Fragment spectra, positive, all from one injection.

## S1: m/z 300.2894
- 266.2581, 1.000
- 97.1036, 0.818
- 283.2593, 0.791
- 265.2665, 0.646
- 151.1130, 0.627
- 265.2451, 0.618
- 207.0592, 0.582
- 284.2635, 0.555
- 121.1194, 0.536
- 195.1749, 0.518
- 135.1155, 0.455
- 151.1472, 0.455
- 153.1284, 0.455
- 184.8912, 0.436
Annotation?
Best ion formula, uncertain: C18H38NO2+. Some main peaks are unassigned, so the spectrum may be mixed. It comes off at 8.0 min.

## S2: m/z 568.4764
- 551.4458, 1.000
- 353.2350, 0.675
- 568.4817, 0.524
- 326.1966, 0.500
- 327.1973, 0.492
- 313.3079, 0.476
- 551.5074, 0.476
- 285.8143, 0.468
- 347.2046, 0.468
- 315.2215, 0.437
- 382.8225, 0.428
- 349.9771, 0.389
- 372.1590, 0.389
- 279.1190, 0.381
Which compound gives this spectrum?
Best ion formula, uncertain: C30H66NO8+. A better scan would help confirm this. Some main peaks are unassigned, so the spectrum may be mixed. It comes off at 8.2 min.

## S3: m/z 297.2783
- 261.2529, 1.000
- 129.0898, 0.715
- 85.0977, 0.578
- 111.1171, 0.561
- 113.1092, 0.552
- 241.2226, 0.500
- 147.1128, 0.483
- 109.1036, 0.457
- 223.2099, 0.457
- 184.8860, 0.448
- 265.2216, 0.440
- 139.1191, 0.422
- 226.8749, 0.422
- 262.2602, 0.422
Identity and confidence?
Best ion formula, uncertain: C19H37O2+. Some main peaks are unassigned, so the spectrum may be mixed. It comes off at 8.3 min.

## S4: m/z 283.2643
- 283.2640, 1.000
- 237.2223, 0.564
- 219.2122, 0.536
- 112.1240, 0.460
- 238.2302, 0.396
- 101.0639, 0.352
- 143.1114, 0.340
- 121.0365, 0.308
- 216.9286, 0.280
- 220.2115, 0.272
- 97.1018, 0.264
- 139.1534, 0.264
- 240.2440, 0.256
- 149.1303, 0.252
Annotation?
Tentatively the lipid FA 16:1 ethyl ester (C18H34O2, [M+H]+). Some main peaks are unassigned, so the spectrum may be mixed. It comes off at 8.7 min.

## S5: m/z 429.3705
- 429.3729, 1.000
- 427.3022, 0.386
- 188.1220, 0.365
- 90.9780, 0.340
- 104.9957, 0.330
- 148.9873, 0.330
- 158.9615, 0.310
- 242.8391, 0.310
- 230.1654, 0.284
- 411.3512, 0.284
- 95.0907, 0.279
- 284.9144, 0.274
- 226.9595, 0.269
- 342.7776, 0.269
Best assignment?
Best ion formula, uncertain: C29H49O2+. A better scan would help confirm this. Some main peaks are unassigned, so the spectrum may be mixed. It comes off at 8.9 min.

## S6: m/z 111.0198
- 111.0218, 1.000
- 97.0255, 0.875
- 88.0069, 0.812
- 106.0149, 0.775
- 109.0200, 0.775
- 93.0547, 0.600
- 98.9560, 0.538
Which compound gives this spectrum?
Best ion formula, uncertain: C2H8O3P+. A better scan would help confirm this. Some main peaks are unassigned, so the spectrum may be mixed. It comes off at 8.3 min.

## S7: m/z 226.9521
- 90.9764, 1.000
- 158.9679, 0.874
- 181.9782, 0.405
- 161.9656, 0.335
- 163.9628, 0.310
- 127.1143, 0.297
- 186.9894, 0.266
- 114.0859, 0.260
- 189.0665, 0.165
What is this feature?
Likely inorganic or metal-containing ion. A better scan would help confirm this. Estimated probability 0.78. It comes off at 8.8 min.

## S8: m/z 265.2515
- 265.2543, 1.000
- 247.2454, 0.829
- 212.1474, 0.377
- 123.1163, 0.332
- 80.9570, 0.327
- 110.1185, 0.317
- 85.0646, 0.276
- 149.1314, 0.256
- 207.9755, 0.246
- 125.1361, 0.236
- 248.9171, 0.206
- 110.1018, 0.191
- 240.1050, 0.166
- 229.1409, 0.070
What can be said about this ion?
The ion is C18H33O+. A better scan would help confirm this. Some main peaks are unassigned, so the spectrum may be mixed. It comes off at 8.0 min.

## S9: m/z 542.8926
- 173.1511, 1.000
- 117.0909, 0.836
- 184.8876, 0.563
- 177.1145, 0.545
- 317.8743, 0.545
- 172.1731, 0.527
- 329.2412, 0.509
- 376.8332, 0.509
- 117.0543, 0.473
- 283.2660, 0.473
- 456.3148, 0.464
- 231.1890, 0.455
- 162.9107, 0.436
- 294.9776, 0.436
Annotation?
Fragments with one fitting formula: 117.0543 C5H9O3+. No confident formula. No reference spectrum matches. It comes off at 8.8 min.

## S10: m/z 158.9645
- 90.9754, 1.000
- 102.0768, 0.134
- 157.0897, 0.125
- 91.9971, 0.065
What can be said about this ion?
Likely inorganic or metal-containing ion. A better scan would help confirm this. Estimated probability 0.75. It comes off at 9.0 min.

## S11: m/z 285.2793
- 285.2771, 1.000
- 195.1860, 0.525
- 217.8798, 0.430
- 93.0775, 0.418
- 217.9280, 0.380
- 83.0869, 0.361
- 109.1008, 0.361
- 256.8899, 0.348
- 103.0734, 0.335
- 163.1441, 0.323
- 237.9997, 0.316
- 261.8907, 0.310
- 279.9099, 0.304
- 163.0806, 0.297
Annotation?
Best ion formula, uncertain: C18H37O2+. A better scan would help confirm this. Some main peaks are unassigned, so the spectrum may be mixed. It comes off at 8.5 min.

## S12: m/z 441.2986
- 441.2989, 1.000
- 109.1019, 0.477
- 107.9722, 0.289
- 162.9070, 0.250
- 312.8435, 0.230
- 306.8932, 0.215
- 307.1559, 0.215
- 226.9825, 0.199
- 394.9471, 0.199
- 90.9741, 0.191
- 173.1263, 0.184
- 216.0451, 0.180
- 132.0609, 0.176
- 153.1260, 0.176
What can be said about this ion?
Best ion formula, uncertain: C26H42NaO4+. Another ion of the same compound would help confirm this. Some main peaks are unassigned, so the spectrum may be mixed. It comes off at 9.1 min.

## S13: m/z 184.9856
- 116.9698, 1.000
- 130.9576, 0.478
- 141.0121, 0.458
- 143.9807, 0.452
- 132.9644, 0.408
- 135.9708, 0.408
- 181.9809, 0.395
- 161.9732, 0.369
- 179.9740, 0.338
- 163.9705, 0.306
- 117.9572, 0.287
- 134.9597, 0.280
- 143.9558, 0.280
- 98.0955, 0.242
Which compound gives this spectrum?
Likely inorganic or metal-containing ion. A better scan would help confirm this. Estimated probability 0.78. It comes off at 8.9 min.

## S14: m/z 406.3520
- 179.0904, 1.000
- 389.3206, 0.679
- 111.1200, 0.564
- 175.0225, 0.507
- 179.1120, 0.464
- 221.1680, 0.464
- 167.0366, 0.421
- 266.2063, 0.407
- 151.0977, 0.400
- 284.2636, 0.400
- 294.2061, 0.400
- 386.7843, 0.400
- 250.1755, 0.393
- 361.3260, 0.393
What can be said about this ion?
Best ion formula, uncertain: C22H48NO5+. The call may need more than this one scan. Some main peaks are unassigned, so the spectrum may be mixed. It comes off at 8.5 min.

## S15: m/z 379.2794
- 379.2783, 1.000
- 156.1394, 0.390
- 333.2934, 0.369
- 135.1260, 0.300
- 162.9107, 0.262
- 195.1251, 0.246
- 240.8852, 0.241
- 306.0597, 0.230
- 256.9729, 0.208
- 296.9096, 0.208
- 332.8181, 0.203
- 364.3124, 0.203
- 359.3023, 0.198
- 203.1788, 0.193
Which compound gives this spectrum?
Best ion formula, uncertain: C21H40NaO4+. Another ion of the same compound would help confirm this. Some main peaks are unassigned, so the spectrum may be mixed. It comes off at 8.4 min.

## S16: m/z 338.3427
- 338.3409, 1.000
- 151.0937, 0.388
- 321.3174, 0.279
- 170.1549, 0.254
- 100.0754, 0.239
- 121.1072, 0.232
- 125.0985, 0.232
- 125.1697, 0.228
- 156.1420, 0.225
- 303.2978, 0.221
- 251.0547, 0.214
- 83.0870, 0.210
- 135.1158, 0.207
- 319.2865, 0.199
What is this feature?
Best ion formula, uncertain: C22H44NO+. Some main peaks are unassigned, so the spectrum may be mixed. It comes off at 8.7 min.

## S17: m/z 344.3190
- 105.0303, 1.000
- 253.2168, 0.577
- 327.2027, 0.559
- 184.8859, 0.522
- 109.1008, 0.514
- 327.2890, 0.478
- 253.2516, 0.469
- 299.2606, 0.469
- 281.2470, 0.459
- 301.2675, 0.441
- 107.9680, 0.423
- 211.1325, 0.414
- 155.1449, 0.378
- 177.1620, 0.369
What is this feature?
Best ion formula, uncertain: C20H42NO3+. A better scan would help confirm this. Some main peaks are unassigned, so the spectrum may be mixed. It comes off at 8.1 min.

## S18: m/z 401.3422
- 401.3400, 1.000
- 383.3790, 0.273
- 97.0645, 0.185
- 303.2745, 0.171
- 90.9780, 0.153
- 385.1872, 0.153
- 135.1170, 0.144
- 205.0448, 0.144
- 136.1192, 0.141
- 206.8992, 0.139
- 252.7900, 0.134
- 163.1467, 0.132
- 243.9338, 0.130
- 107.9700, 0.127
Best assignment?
Best ion formula, uncertain: C27H45O2+. Some main peaks are unassigned, so the spectrum may be mixed. It comes off at 8.4 min.

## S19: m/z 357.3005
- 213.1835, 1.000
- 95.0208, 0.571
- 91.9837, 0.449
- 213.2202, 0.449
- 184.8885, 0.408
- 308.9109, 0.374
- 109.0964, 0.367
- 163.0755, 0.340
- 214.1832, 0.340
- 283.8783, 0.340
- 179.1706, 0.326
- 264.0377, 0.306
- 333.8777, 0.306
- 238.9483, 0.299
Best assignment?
Best ion formula, uncertain: C21H41O4+. Some main peaks are unassigned, so the spectrum may be mixed. It comes off at 8.4 min.

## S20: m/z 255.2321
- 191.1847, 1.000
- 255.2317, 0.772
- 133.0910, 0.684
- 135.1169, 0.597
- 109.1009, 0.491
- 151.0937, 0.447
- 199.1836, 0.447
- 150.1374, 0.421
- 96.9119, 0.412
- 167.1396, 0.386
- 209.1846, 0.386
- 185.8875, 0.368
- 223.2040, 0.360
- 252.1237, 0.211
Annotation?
Best ion formula, uncertain: C16H31O2+. A better scan would help confirm this. Some main peaks are unassigned, so the spectrum may be mixed. It comes off at 8.1 min.

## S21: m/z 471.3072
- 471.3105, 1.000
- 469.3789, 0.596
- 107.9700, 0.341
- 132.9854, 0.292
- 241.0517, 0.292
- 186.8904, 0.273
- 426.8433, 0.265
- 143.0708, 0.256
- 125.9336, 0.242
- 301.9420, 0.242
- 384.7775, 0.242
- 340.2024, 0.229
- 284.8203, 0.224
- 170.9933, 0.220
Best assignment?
Best ion formula, uncertain: C27H44NaO5+. Another ion of the same compound would help confirm this. Some main peaks are unassigned, so the spectrum may be mixed. It comes off at 9.0 min.

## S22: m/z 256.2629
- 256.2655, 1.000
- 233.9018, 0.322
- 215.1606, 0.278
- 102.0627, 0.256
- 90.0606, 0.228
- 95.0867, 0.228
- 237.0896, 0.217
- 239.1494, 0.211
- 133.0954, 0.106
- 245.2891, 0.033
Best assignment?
Best ion formula, uncertain: C16H34NO+. A better scan would help confirm this. Some main peaks are unassigned, so the spectrum may be mixed. It comes off at 8.1 min.

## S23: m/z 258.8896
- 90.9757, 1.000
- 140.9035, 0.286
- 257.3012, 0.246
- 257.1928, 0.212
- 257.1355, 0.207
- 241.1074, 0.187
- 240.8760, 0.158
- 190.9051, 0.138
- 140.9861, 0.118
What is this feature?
Likely inorganic or metal-containing ion. A better scan would help confirm this. Estimated probability 0.78. It comes off at 9.2 min.

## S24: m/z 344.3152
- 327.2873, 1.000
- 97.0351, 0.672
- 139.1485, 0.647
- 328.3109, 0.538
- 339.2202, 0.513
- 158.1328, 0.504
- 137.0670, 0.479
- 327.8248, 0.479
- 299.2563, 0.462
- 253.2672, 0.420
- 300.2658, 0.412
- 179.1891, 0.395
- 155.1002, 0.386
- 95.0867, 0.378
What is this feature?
Best ion formula, uncertain: C20H42NO3+. Some main peaks are unassigned, so the spectrum may be mixed. It comes off at 8.1 min.

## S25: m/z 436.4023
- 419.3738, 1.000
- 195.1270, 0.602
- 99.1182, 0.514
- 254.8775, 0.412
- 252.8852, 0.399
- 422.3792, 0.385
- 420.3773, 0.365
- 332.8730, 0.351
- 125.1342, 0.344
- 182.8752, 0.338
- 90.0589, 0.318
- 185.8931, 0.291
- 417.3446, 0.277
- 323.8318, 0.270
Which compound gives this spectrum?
Best ion formula, uncertain: C24H54NO5+. A better scan would help confirm this. Some main peaks are unassigned, so the spectrum may be mixed. It comes off at 8.3 min.

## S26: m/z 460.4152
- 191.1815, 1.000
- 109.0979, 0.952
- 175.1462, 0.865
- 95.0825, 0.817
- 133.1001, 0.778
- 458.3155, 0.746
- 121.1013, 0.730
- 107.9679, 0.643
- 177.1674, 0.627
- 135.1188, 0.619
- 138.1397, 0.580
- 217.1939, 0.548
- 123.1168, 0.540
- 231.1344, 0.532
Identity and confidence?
Best ion formula, uncertain: C30H54NO2+. Some main peaks are unassigned, so the spectrum may be mixed. It comes off at 9.0 min.

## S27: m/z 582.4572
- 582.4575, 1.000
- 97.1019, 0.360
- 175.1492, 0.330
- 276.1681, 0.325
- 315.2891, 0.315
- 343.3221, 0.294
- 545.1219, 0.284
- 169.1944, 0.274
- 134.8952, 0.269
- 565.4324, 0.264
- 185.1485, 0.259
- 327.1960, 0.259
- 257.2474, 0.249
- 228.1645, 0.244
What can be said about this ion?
Neutral losses: NH3 to 565.4324. Fragments with one fitting formula: 169.1944 C12H25+, 97.1019 C7H13+. No confident formula. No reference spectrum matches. It comes off at 8.3 min.

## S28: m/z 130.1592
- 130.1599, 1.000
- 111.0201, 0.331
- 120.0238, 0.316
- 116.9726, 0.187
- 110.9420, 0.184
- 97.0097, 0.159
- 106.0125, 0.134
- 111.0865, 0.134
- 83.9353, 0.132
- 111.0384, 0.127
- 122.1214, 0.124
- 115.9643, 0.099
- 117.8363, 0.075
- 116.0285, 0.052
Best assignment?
Best ion formula, uncertain: C8H20N+. Some main peaks are unassigned, so the spectrum may be mixed. It comes off at 9.2 min.

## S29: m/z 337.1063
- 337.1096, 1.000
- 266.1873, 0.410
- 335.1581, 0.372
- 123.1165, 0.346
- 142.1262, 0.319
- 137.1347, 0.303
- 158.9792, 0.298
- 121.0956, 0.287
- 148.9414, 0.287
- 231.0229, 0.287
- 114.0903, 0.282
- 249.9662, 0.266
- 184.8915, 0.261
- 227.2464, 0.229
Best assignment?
Fragments with one fitting formula: 121.0956 C4H13N2O2+. No confident formula. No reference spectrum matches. It comes off at 8.6 min.

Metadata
Sample origin: Homo sapiens
Mass spectrometer: maXis
Treatment: personal products resumed
Clinical group: healthy
Material: skin swab, Armpit
Time: week 9
Method: C18 positive ESI, maXis Q-TOF
Title: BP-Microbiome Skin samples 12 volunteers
